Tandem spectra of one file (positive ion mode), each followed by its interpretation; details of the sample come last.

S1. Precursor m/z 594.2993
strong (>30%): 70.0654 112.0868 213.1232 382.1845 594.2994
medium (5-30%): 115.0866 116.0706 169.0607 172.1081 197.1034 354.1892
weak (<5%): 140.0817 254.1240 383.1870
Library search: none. No confident formula. Low-mass fragments fit 169.0607 C7H9N2O3+, 116.0706 C5H10NO2+, 115.0866 C5H11N2O+, 112.0868 C5H10N3+, 70.0654 C4H8N+. Possible markers: 70.0654 (proline immonium). Eluted at 35 s.

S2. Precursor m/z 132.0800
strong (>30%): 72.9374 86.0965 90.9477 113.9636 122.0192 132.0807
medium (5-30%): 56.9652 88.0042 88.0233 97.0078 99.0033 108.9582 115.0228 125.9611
Ion formula probably C9H10N+. Some main peaks are unassigned, so the spectrum may be mixed. Eluted at 52 s.

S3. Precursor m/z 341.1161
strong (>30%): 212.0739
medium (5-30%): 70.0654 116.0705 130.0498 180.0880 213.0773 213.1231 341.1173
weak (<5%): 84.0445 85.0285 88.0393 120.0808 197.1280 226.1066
Ion formula probably C15H21N2O5S+. Eluted at 27 s.
Structure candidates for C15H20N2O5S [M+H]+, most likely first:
- NC(CCC(=O)NC(CSCc1ccccc1)C(=O)O)C(=O)O: 34%
- none of these: 66%
Peak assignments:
- 70.0654 C4H8N+
- 88.0393 C3H6NO2+
- 116.0705 C5H10NO2+
- 120.0808 C8H10N+
- 130.0498 C5H8NO3+
- 212.0739 C10H14NO2S+
- 213.1231 C10H17N2O3+
- 341.1173 precursor

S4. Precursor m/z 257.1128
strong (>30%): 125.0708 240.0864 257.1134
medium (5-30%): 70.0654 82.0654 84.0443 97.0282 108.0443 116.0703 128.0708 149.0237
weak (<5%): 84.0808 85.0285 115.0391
[M+H]+ of C11H16N2O5; best candidate, uncertain: 1-(beta-Ribofuranosyl)-1,4-dihydronicotinamide, NC(=O)C1=CN(C2OC(CO)C(O)C2O)C=CC1. Eluted at 25 s.
Structure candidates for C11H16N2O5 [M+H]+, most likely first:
- 1-(beta-Ribofuranosyl)-1,4-dihydronicotinamide, NC(=O)C1=CN(C2OC(CO)C(O)C2O)C=CC1: 53%
- NC(=O)C1=CN(C2(O)COC(CO)C2O)C=CC1: 3%
- none of these: 44%
Peak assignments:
- 70.0654 C4H8N+
- 82.0654 C5H8N+
- 84.0443 C4H6NO+
- 84.0808 C5H10N+
- 85.0285 C4H5O2+
- 97.0282 C5H5O2+
- 108.0443 C6H6NO+
- 115.0391 C5H7O3+
- 116.0703 C5H10NO2+
- 125.0708 C6H9N2O+
- 128.0708 C6H10NO2+
- 149.0237 C8H5O3+
- 240.0864 C11H14NO5+ (NH3 lost)
- 257.1134 precursor

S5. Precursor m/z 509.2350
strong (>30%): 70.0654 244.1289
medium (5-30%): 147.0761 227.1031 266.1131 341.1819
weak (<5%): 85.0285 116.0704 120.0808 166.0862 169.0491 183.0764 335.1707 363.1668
Ion formula probably C22H33N6O8+. This ion alone may not settle the call. Eluted at 33 s.
Peak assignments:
- 70.0654 C4H8N+
- 147.0761 C5H11N2O3+
- 169.0491 C8H9O4+
- 183.0764 C8H11N2O3+
- 244.1289 C10H18N3O4+
- 266.1131 C12H16N3O4+
- 341.1819 C15H25N4O5+

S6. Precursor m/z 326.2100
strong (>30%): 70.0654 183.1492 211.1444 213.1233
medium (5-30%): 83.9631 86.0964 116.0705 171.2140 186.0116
Ion C16H28N3O4+, likely [M+H]+ of C16H27N3O4; structure open. Eluted at 66 s.
Structure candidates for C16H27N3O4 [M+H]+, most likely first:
- Ile-Pro-Pro, CCC(C)C(N)C(=O)N1CCCC1C(=O)N1CCCC1C(=O)O: 18%
- Leu-Pro-Pro, CC(C)CC(N)C(=O)N1CCCC1C(=O)N1CCCC1C(=O)O: 11%
- none of these: 71%
Peak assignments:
- 70.0654 C4H8N+
- 86.0964 C5H12N+
- 116.0705 C5H10NO2+
- 183.1492 C10H19N2O+
- 211.1444 C11H19N2O2+
- 213.1233 C10H17N2O3+

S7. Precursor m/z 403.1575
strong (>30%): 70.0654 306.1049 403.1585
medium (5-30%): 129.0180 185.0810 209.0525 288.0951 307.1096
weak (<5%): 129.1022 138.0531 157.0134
Ion C17H24N4NaO6+, likely [M+Na]+ of C17H24N4O6; structure open. Eluted at 51 s.
Structure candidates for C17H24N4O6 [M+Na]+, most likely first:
- O=C1CCC(C(=O)NCC(=O)N2CCCC2C(=O)N2CCCC2C(=O)O)N1 (in silico): 16%
- none of these: 84%
Peak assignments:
- 70.0654 C4H8N+
- 129.1022 C6H13N2O+
- 138.0531 C5H9NNaO2+
- 157.0134 C6H5O5+
- 185.0810 C9H13O4+
- 288.0951 C12H15N3NaO4+
- 306.1049 C12H17N3NaO5+ (C5H7NO lost)
- 403.1585 precursor

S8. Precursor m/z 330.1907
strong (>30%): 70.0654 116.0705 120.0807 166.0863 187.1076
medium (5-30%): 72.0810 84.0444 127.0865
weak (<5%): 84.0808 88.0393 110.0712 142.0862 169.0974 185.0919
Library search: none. Formula candidates: C16H28NO6+, score 0.57. Low-mass fragments fit 120.0807 C8H10N+, 116.0705 C5H10NO2+, 84.0444 C4H6NO+, 72.0810 C4H10N+, 70.0654 C4H8N+. Possible markers: 120.0807 (phenylalanine immonium), 70.0654 (proline immonium). Eluted at 33 s.

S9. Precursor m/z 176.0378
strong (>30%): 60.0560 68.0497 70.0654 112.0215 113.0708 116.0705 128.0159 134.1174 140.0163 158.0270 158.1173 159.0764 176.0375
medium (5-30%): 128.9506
Ion formula probably C6H10NO3S+. Eluted at 26 s.
Peak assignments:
- 68.0497 C4H6N+
- 70.0654 C4H8N+
- 112.0215 C5H6NS+ (CH2O2 + H2O lost)
- 116.0705 C5H10NO2+ (COS lost)
- 128.0159 C5H6NOS+ (CH4O2 lost)
- 140.0163 C6H6NOS+ (2 H2O lost)
- 158.0270 C6H8NO2S+ (H2O lost)
- 176.0375 precursor

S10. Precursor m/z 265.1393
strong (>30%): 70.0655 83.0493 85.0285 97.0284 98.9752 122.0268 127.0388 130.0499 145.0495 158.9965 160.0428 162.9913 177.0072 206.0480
Tentatively Linamarin, CC(C)(C#N)OC1OC(CO)C(O)C(O)C1O or a related isomer (C10H17NO6, [M+NH4]+). Eluted at 26 s.

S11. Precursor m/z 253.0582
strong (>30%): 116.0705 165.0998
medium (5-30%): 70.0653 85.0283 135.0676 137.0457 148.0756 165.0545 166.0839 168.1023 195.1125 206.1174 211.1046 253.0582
Ion formula probably C9H14KN2O4+. This ion alone may not settle the call. Eluted at 27 s.

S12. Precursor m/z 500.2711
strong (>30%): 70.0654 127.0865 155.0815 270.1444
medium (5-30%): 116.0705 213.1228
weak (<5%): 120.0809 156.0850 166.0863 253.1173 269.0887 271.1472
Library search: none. Formula candidates: C22H38N5O8+, score 0.19. Low-mass fragments fit 155.0815 C7H11N2O2+, 127.0865 C6H11N2O+, 116.0705 C5H10NO2+, 70.0654 C4H8N+. Possible markers: 70.0654 (proline immonium). Eluted at 30 s.

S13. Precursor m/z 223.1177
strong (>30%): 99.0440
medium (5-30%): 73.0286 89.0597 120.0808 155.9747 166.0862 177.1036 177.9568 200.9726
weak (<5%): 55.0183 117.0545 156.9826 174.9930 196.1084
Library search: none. Formula candidates: C9H19O6+, score 0.73; C10H15N4O2+, score 0.13. The first would be C9H18O6 as [M+H]+. If C9H19O6+: fragment formulas: 117.0545 C5H9O3+, 99.0440 C5H7O2+, 89.0597 C4H9O2+, 73.0286 C3H5O2+, 55.0183 C3H3O+. Eluted at 45 s.

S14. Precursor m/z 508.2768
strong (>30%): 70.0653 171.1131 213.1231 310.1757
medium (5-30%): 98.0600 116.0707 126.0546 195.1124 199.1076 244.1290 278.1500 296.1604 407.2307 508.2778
Tentatively CC(O)C(N)C(=O)N1CCCC1C(=O)N1CCCC1C(=O)N1CCCC1C(=O)N1CCCC1C(=O)O or a related isomer (C24H37N5O7, [M+H]+). Likely class: Polypeptides. Eluted at 45 s.
Structure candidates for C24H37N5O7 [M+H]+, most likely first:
- CC(O)C(N)C(=O)N1CCCC1C(=O)N1CCCC1C(=O)N1CCCC1C(=O)N1CCCC1C(=O)O: 67%
- none of these: 33%
Peak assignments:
- 70.0653 C4H8N+
- 98.0600 C5H8NO+
- 116.0707 C5H10NO2+
- 126.0546 C6H8NO2+
- 171.1131 C8H15N2O2+
- 195.1124 C10H15N2O2+
- 199.1076 C9H15N2O3+
- 213.1231 C10H17N2O3+
- 244.1290 C10H18N3O4+
- 278.1500 C14H20N3O3+
- 296.1604 C14H22N3O4+
- 310.1757 C15H24N3O4+
- 508.2778 precursor

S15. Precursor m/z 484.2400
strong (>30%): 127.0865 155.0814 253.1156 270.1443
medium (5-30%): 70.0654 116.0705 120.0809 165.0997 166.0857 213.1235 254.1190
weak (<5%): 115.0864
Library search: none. Formula candidates: C21H34N5O8+, score 0.09. Low-mass fragments fit 155.0814 C7H11N2O2+, 127.0865 C6H11N2O+, 120.0809 C8H10N+, 116.0705 C5H10NO2+, 70.0654 C4H8N+. Possible markers: 70.0654 (proline immonium). Eluted at 28 s.

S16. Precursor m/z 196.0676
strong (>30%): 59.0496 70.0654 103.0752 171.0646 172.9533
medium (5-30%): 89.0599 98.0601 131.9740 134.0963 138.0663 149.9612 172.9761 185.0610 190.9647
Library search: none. No confident formula. Low-mass fragments fit 134.0963 C9H12N+, 98.0601 C5H8NO+, 89.0599 C4H9O2+, 70.0654 C4H8N+. Possible markers: 89.0599 (polyethylene glycol unit), 70.0654 (proline immonium). Eluted at 50 s.

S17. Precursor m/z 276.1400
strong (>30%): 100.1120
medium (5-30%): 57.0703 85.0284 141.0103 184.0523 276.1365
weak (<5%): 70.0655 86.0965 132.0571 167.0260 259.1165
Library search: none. Formula candidates: C16H22NOS+, score 0.10. Low-mass fragments fit 100.1120 C6H14N+, 57.0703 C4H9+. Eluted at 41 s.

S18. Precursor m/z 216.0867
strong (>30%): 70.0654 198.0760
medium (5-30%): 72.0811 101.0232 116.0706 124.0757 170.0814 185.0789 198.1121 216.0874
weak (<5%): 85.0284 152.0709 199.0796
[M+H]+ of C9H13NO5, probably Succinyl-L-proline, O=C(O)CCC(=O)N1CCCC1C(=O)O. Likely class: Carboxylic acids and derivatives. Eluted at 38 s.
Structure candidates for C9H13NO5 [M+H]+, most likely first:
- Succinyl-L-proline, O=C(O)CCC(=O)N1CCCC1C(=O)O: 76%
- none of these: 24%
Peak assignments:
- 70.0654 C4H8N+ pyrrolinium (proline/pyrrolidine immonium)
- 72.0811 C4H10N+
- 101.0232 C4H5O3+ (*C(=O)CCC(=O)O)
- 116.0706 C5H10NO2+ (*N1CCCC1C(=O)O)
- 124.0757 C7H10NO+ (C2H4O4 lost)
- 170.0814 C8H12NO3+ (CH2O2 lost)
- 198.0760 C9H12NO4+ (H2O lost)
- 216.0874 precursor

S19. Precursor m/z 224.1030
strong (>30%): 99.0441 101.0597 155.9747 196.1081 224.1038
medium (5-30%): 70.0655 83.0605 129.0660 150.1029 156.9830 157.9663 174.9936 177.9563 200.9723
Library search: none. No confident formula. Neutral losses: CO to 196.1081, C2H2O3 to 150.1029. Low-mass fragments fit 129.0660 C5H9N2O2+, 101.0597 C5H9O2+, 99.0441 C5H7O2+, 83.0605 C4H7N2+, 70.0655 C4H8N+. Possible markers: 70.0655 (proline immonium). Eluted at 40 s.

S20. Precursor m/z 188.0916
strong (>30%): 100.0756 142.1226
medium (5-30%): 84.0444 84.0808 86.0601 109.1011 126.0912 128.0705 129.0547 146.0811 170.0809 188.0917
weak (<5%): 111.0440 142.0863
Ion C8H14NO4+, likely [M+H]+ of C8H13NO4; structure open. Eluted at 26 s.
Peak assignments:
- 84.0444 C4H6NO+
- 84.0808 C5H10N+
- 86.0601 C4H8NO+
- 100.0756 C5H10NO+ (C3H4O3 lost)
- 111.0440 C6H7O2+ (C2H7NO2 lost)
- 126.0912 C7H12NO+ (CH2O3 lost)
- 128.0705 C6H10NO2+ (C2H4O2 lost)
- 129.0547 C6H9O3+ (C2H5NO lost)
- 146.0811 C6H12NO3+ (C2H2O lost)
- 170.0809 C8H12NO3+ (H2O lost)
- 188.0917 precursor

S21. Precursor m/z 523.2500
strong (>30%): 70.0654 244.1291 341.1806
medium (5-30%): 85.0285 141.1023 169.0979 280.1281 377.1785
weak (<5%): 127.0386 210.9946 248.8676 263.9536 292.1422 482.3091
Ion C23H35N6O8+, likely [M+H]+ of C23H34N6O8; structure open. Eluted at 54 s.
Peak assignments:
- 70.0654 C4H8N+
- 85.0285 C4H5O2+
- 127.0386 C6H7O3+
- 141.1023 C7H13N2O+
- 169.0979 C8H13N2O2+
- 244.1291 C10H18N3O4+
- 280.1281 C13H18N3O4+
- 341.1806 C15H25N4O5+
- 377.1785 C13H25N6O7+

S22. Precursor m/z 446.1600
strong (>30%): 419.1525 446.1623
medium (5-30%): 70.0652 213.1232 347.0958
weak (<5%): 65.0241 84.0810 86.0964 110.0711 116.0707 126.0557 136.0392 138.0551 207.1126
Ion formula probably C17H29NNaO11+. This ion alone may not settle the call. Eluted at 38 s.
Peak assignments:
- 65.0241 CH5O3+
- 70.0652 C4H8N+
- 84.0810 C5H10N+
- 86.0964 C5H12N+
- 116.0707 C5H10NO2+
- 126.0557 C6H8NO2+
- 136.0392 C7H6NO2+
- 138.0551 C7H8NO2+
- 419.1525 C16H28NaO11+ (HCN lost)
- 446.1623 precursor

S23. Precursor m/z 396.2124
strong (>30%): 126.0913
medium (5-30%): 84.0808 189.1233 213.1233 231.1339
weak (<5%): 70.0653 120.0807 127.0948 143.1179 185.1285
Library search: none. Formula candidates: C19H30N3O6+, score 0.68. The first would be C19H29N3O6 as [M+H]+. If C19H30N3O6+: fragment formulas: 231.1339 C10H19N2O4+, 213.1233 C10H17N2O3+, 189.1233 C8H17N2O3+, 126.0913 C7H12NO+, 84.0808 C5H10N+. Eluted at 29 s.

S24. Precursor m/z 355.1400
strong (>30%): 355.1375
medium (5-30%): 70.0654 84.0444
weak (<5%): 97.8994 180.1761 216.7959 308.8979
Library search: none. Formula candidates: C18H19N4O4+, score 0.10. Low-mass fragments fit 84.0444 C4H6NO+, 70.0654 C4H8N+. Possible markers: 84.0444 (glutamate or glutamine fragment), 70.0654 (proline immonium). Eluted at 58 s.

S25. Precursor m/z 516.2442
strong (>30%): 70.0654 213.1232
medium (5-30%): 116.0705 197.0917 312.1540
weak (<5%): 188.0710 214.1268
Ion C25H34N5O7+, likely [M+H]+ of C25H33N5O7; structure open. Eluted at 49 s.
Structure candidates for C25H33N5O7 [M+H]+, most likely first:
- NC(=O)CCC(NC(=O)C(Cc1ccccc1)NC=O)C(=O)N1CCCC1C(=O)N1CCCC1C(=O)O (in silico): 19%
- none of these: 81%
Peak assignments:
- 70.0654 C4H8N+
- 116.0705 C5H10NO2+
- 188.0710 C11H10NO2+
- 197.0917 C9H13N2O3+
- 213.1232 C10H17N2O3+
- 312.1540 C14H22N3O5+

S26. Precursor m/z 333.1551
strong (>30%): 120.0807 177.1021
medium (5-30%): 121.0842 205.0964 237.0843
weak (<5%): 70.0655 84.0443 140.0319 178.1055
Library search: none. Formula candidates: C16H21N4O4+, score 0.66. The first would be C16H20N4O4 as [M+H]+. If C16H21N4O4+: main product ions: 205.0964 C11H13N2O2+, 177.1021 C10H13N2O+, 120.0807 C8H10N+. Eluted at 58 s.

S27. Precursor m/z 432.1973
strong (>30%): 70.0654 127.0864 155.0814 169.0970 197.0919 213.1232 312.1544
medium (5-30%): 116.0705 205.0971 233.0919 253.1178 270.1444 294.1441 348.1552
Ion formula probably C18H30N3O9+. Eluted at 24 s.
Peak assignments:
- 70.0654 C4H8N+
- 116.0705 C5H10NO2+
- 127.0864 C6H11N2O+
- 155.0814 C7H11N2O2+
- 169.0970 C8H13N2O2+
- 197.0919 C9H13N2O3+
- 205.0971 C11H13N2O2+
- 213.1232 C10H17N2O3+
- 233.0919 C12H13N2O3+
- 253.1178 C12H17N2O4+
- 270.1444 C12H20N3O4+
- 294.1441 C14H20N3O4+
- 312.1544 C14H22N3O5+
- 348.1552 C17H22N3O5+ (CH8O4 lost)

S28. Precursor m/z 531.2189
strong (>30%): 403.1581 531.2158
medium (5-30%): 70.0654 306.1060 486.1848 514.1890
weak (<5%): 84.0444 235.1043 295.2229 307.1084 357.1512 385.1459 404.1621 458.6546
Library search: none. Formula candidates: C23H35N2O12+, score 0.45. Low-mass fragments fit 84.0444 C4H6NO+, 70.0654 C4H8N+. Possible markers: 70.0654 (proline immonium). Eluted at 38 s.

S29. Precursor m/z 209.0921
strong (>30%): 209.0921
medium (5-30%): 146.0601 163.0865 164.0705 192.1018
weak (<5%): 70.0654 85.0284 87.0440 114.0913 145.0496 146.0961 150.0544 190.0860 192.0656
Ion C10H13N2O3+, likely [M+H]+ of C10H12N2O3; structure open. Eluted at 26 s.
Peak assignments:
- 70.0654 C4H8N+
- 85.0284 C4H5O2+
- 87.0440 C4H7O2+
- 146.0601 C9H8NO+ (CH5NO2 lost)
- 150.0544 C8H8NO2+ (C2H5NO lost)
- 163.0865 C9H11N2O+ (CH2O2 lost)
- 164.0705 C9H10NO2+ (CH3NO lost)
- 192.0656 C10H10NO3+ (NH3 lost)
- 209.0921 precursor

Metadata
Sample origin: Homo sapiens
MS platform: Q Exactive
Preparation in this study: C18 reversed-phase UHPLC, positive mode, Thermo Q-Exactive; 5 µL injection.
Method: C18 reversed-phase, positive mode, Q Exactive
Time: 10:00
Study: SEED - - part 1 Jan 2018
MassIVE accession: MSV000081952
